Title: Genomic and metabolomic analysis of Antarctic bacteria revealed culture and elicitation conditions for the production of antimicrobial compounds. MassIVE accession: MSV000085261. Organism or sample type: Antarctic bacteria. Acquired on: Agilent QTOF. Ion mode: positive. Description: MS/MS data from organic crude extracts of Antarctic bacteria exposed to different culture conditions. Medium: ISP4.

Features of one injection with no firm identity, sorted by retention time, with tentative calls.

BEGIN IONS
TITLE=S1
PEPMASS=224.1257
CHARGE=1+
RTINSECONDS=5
51.0220 100 C4H3+ (loss of C8H15NO3)
55.0512 7
65.0369 82 C5H5+ (loss of C7H13NO3)
72.9365 9
77.0388 87 C6H5+ (loss of C6H13NO3)
78.0392 10
79.0515 9
80.0502 6 C5H6N+ (loss of C7H12O3)
90.0435 8
91.0529 57 C7H7+ (loss of C5H11NO3)
END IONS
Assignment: Ion formula probably C12H18NO3+. This scan alone may not settle the call. (p = 0.89)

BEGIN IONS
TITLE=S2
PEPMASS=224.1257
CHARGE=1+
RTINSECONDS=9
51.0223 100 C4H3+ (loss of C8H15NO3)
52.9459 13
55.9326 6
58.0636 6 C3H8N+ (loss of C9H10O3)
62.0124 7
65.0385 31 C5H5+ (loss of C7H13NO3)
77.0365 88
78.0368 5
91.0530 41 C7H7+ (loss of C5H11NO3)
END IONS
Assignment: Ion formula probably C12H18NO3+. This scan alone may not settle the call. (p = 0.90)

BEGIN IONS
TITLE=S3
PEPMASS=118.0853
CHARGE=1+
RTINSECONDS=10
51.0234 15 C4H3+ (loss of CH9NO2)
55.9334 20
58.0646 100 C3H8N+ (loss of C2H4O2)
72.9338 14
END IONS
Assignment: Ion formula probably C5H12NO2+. (p = 0.86)

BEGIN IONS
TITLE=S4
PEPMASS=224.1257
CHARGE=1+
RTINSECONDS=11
51.0219 100 C4H3+ (loss of C8H15NO3)
52.0273 4
53.0392 11 C4H5+ (loss of C8H13NO3)
58.9614 6
60.0817 5 C3H10N+ (loss of C9H8O3)
63.0247 6
65.0400 24 C5H5+ (loss of C7H13NO3)
77.0383 72 C6H5+ (loss of C6H13NO3)
78.0369 5
91.0531 42 C7H7+ (loss of C5H11NO3)
92.0550 8
126.0287 12
END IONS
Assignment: Ion formula C12H18NO3+; adduct and structure open. This scan alone may not settle the call. (p = 0.93)

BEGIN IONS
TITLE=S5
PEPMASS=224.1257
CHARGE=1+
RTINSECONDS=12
51.0219 100 C4H3+ (loss of C8H15NO3)
56.0492 19 C3H6N+ (loss of C9H12O3)
65.0373 56 C5H5+ (loss of C7H13NO3)
66.0380 6
77.0385 62 C6H5+ (loss of C6H13NO3)
78.0095 13
78.0377 10
91.0504 58
92.0565 21
END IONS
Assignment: Ion formula C12H18NO3+; adduct and structure open. This scan alone may not settle the call. (p = 0.95)

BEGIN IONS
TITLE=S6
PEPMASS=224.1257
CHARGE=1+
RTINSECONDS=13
50.0153 6
51.0225 100 C4H3+ (loss of C8H15NO3)
52.0156 8
56.9416 11
59.9265 4
65.0400 27 C5H5+ (loss of C7H13NO3)
75.0209 6
77.0388 88 C6H5+ (loss of C6H13NO3)
78.0428 14
91.0536 49 C7H7+ (loss of C5H11NO3)
92.0555 24
END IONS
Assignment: Ion formula C12H18NO3+; adduct and structure open. This scan alone may not settle the call. (p = 0.97)

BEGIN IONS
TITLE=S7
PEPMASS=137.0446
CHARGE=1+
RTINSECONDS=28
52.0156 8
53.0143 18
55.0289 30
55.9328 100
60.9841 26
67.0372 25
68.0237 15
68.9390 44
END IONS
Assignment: Ion formula probably C5H5N4O+. Some main peaks are unassigned, so the spectrum may be mixed.

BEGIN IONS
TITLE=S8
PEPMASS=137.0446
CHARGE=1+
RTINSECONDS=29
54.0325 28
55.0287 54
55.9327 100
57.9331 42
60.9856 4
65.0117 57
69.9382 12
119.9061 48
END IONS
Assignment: Ion formula probably C5H5N4O+. Some main peaks are unassigned, so the spectrum may be mixed.

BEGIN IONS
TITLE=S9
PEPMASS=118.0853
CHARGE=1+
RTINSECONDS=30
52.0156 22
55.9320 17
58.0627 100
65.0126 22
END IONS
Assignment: Ion formula probably C5H12NO2+. Some main peaks are unassigned, so the spectrum may be mixed.

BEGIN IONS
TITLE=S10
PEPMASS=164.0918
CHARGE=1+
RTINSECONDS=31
52.0177 8 C3H2N+ (loss of C4H8N4)
53.0118 21 C2HN2+ (loss of C5H9N3)
53.0249 18
54.0204 4
64.0028 5
65.0123 12 C3HN2+ (loss of C4H9N3)
65.0366 9
66.0198 100
67.0281 68 C3H3N2+ (loss of C4H7N3)
68.0342 11
77.0082 6
79.0304 24 C4H3N2+ (loss of C3H7N3)
80.0376 11
81.0445 7 C4H5N2+ (loss of C3H5N3)
81.9582 7
93.0266 11
111.0201 14
119.0362 6 C5H3N4+ (loss of C2H7N)
END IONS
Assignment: [M+H]+ of C7H9N5, probably 6-dimethylaminopurine, CN(C)c1ncnc2nc[nH]c12. (p = 0.86).
Possible structures for C7H9N5 [M+H]+ (probability): 6-dimethylaminopurine, CN(C)c1ncnc2nc[nH]c12 (86%); other (14%)

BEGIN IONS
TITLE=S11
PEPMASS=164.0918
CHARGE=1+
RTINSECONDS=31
51.0221 10 C4H3+ (loss of C3H7N5)
52.0173 22 C3H2N+ (loss of C4H8N4)
53.0120 14 C2HN2+ (loss of C5H9N3)
53.0253 8
54.0196 30
54.0254 29
65.0122 29 C3HN2+ (loss of C4H9N3)
66.0206 100
67.0279 26 C3H3N2+ (loss of C4H7N3)
67.8831 5
79.0268 6
80.0385 14
93.0281 22
END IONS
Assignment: [M+H]+ of C7H9N5, probably 6-dimethylaminopurine, CN(C)c1ncnc2nc[nH]c12. (p = 0.86).
Possible structures for C7H9N5 [M+H]+ (probability): 6-dimethylaminopurine, CN(C)c1ncnc2nc[nH]c12 (86%); other (14%)

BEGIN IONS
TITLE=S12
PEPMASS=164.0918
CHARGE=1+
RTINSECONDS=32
52.0194 29 C3H2N+ (loss of C4H8N4)
53.0136 32 C2HN2+ (loss of C5H9N3)
53.0235 12
54.0212 24
56.0360 16
65.0151 11
66.0209 100
67.0241 31
68.0350 10
68.9965 11
71.0626 11
79.0275 13 C4H3N2+ (loss of C3H7N3)
80.0393 70
92.0223 10
93.0311 20
94.0277 13
94.0485 27
108.0363 17
END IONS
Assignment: C7H10N5+; most likely C7H9N5 as [M+H]+. No structure assigned. This scan alone may not settle the call. (p = 0.92).
Possible structures for C7H9N5 [M+H]+ (probability): 6-dimethylaminopurine, CN(C)c1ncnc2nc[nH]c12 (41%); N,N-dimethylpurin-4-amine, CN(C)C12N=CN=CC1=NC=N2 (4%); other (55%)

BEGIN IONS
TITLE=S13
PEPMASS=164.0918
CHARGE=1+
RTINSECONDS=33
51.0190 26
51.9387 23
52.0198 24
53.0156 18
53.0249 35
54.0196 13
57.0444 22 C2H5N2+ (loss of C5H5N3)
62.0157 24
65.0118 64 C3HN2+ (loss of C4H9N3)
65.0389 15
66.0210 100
67.0284 19 C3H3N2+ (loss of C4H7N3)
68.0315 17
77.0114 35
78.0165 9
79.0358 6
92.0241 12 C4H2N3+ (loss of C3H8N2)
93.0278 49
END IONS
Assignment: [M+H]+ of C7H9N5; best candidate, uncertain: 6-dimethylaminopurine, CN(C)c1ncnc2nc[nH]c12. (p = 0.54).
Possible structures for C7H9N5 [M+H]+ (probability): 6-dimethylaminopurine, CN(C)c1ncnc2nc[nH]c12 (54%); other (46%)

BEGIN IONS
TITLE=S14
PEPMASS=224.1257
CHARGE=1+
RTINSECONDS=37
51.0216 100 C4H3+ (loss of C8H15NO3)
52.0246 6
58.0649 9 C3H8N+ (loss of C9H10O3)
60.0796 14 C3H10N+ (loss of C9H8O3)
65.0373 27 C5H5+ (loss of C7H13NO3)
77.0367 89 C6H5+ (loss of C6H13NO3)
79.0511 14
91.0515 36
END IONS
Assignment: Ion formula probably C12H18NO3+. This scan alone may not settle the call. (p = 0.88)

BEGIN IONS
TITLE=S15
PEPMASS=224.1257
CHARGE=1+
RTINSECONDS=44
50.0151 10
51.0235 25 C4H3+ (loss of C8H15NO3)
65.0380 37 C5H5+ (loss of C7H13NO3)
77.0383 100 C6H5+ (loss of C6H13NO3)
78.0376 30
91.0522 36
92.0535 14
END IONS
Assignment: Ion formula probably C12H18NO3+. This scan alone may not settle the call. (p = 0.87)

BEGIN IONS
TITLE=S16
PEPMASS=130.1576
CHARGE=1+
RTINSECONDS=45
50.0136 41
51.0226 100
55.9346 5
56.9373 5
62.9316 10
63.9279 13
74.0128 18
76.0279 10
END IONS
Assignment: Ion formula probably C8H20N+. This scan alone may not settle the call.

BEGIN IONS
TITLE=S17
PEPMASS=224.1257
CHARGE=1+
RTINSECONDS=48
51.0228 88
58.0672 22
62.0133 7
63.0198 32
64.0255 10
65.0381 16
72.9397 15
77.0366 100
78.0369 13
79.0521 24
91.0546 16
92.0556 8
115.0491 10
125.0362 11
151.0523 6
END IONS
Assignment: Ion formula C12H18NO3+; adduct and structure open. This scan alone may not settle the call. Some main peaks are unassigned, so the spectrum may be mixed.

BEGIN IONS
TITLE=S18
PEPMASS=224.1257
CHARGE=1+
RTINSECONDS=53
51.0226 100 C4H3+ (loss of C8H15NO3)
51.9361 8
52.0231 8
53.0383 28 C4H5+ (loss of C8H13NO3)
58.0631 14
65.0371 33 C5H5+ (loss of C7H13NO3)
77.0375 81 C6H5+ (loss of C6H13NO3)
78.0427 12
90.0402 16
91.0529 78 C7H7+ (loss of C5H11NO3)
96.0681 9
102.0492 6
115.0524 7 C9H7+ (loss of C3H11NO3)
END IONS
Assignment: Ion formula C12H18NO3+; adduct and structure open. This scan alone may not settle the call. (p = 0.92)

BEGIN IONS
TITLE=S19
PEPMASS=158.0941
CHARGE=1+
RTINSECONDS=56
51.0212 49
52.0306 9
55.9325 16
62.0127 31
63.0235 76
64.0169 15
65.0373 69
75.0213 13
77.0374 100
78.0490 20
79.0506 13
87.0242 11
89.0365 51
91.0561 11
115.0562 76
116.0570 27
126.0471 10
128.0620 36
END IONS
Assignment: Low-mass fragments fit 63.0235 C5H3+. Formula: undetermined. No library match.

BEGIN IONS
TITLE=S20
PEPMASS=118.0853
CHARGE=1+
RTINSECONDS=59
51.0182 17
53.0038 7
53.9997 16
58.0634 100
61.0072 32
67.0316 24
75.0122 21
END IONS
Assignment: Ion formula probably C5H12NO2+.

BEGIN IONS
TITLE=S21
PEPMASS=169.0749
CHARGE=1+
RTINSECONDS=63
51.0230 9 C4H3+ (loss of C7H6N2)
52.0307 7
62.0140 9
63.0219 82 C5H3+ (loss of C6H6N2)
64.0262 7
65.0367 34
76.0283 6
79.0403 7
87.0236 20
88.0323 11
89.0375 100 C7H5+ (loss of C4H4N2)
90.0420 7
113.0373 22 C9H5+ (loss of C2H4N2)
114.0442 18
115.0506 29
116.0553 10
140.0497 11 C10H6N+ (loss of CH3N)
141.0560 9
END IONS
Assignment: [M+H]+ of C11H8N2; best candidate, uncertain: Norharman, c1ccc2c(c1)[nH]c1cnccc12. (p = 0.53).
Possible structures for C11H8N2 [M+H]+ (probability): Norharman, c1ccc2c(c1)[nH]c1cnccc12 (53%); C1=Cc2c[nH]c3cccc(c23)C=N1 (4%); other (43%)

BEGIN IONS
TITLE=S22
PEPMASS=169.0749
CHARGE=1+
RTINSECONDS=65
51.0213 21 C4H3+ (loss of C7H6N2)
62.0032 6 C4N+ (loss of C7H9N)
62.0154 7
63.0227 100 C5H3+ (loss of C6H6N2)
64.0286 14
65.0392 48 C5H5+ (loss of C6H4N2)
66.0432 8
74.0125 11
75.0196 12
77.0411 28
87.0192 15
88.0283 27
89.0369 71 C7H5+ (loss of C4H4N2)
90.0383 18
98.0133 9
114.0405 13
115.0526 8 C9H7+ (loss of C2H2N2)
140.0481 21 C10H6N+ (loss of CH3N)
END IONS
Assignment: [M+H]+ of C11H8N2; best candidate, uncertain: Norharman, c1ccc2c(c1)[nH]c1cnccc12. (p = 0.53).
Possible structures for C11H8N2 [M+H]+ (probability): Norharman, c1ccc2c(c1)[nH]c1cnccc12 (53%); C1=Cc2c[nH]c3cccc(c23)C=N1 (4%); other (43%)

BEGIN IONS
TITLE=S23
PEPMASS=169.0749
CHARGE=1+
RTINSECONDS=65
50.0153 10
51.0219 30 C4H3+ (loss of C7H6N2)
63.0227 100 C5H3+ (loss of C6H6N2)
65.0375 29 C5H5+ (loss of C6H4N2)
75.0196 21
77.0367 26 C6H5+ (loss of C5H4N2)
86.0109 19
87.0224 11
88.0286 24
89.0383 84 C7H5+ (loss of C4H4N2)
90.0390 14
91.0469 15
113.0384 31 C9H5+ (loss of C2H4N2)
114.0285 13
114.0442 12
115.0507 14
116.0543 18
141.0521 16
END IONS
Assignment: [M+H]+ of C11H8N2; best candidate, uncertain: Norharman, c1ccc2c(c1)[nH]c1cnccc12. (p = 0.52).
Possible structures for C11H8N2 [M+H]+ (probability): Norharman, c1ccc2c(c1)[nH]c1cnccc12 (52%); C1=Cc2c[nH]c3cccc(c23)C=N1 (4%); other (44%)

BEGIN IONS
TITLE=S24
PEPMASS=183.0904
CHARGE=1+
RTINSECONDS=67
51.0212 28 C4H3+ (loss of C8H8N2)
63.0220 89 C5H3+ (loss of C7H8N2)
65.0391 34 C5H5+ (loss of C7H6N2)
66.0388 8
75.0219 24
77.0408 16
87.0204 14
88.0268 13
89.0381 100 C7H5+ (loss of C5H6N2)
90.0423 19
99.0202 9
102.0438 10
113.0372 36 C9H5+ (loss of C3H6N2)
114.0442 12
115.0512 65
117.0534 10
128.0511 19
140.0470 20
END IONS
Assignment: C12H11N2+; most likely C12H10N2 as [M+H]+. No structure assigned. This scan alone may not settle the call. (p = 0.86)

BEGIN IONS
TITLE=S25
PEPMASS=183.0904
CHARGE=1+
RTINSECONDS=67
51.0238 16 C4H3+ (loss of C8H8N2)
62.0130 13
63.0223 74 C5H3+ (loss of C7H8N2)
65.0369 55 C5H5+ (loss of C7H6N2)
77.0420 27
78.0441 17
86.0135 13
87.0225 15
88.0330 15
89.0380 100 C7H5+ (loss of C5H6N2)
90.0406 21
102.0391 12
114.0404 18
115.0519 74
116.0566 12
127.0538 10 C10H7+ (loss of C2H4N2)
140.0473 22
141.0506 14
END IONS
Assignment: C12H11N2+; most likely C12H10N2 as [M+H]+. No structure assigned. This scan alone may not settle the call. (p = 0.91)
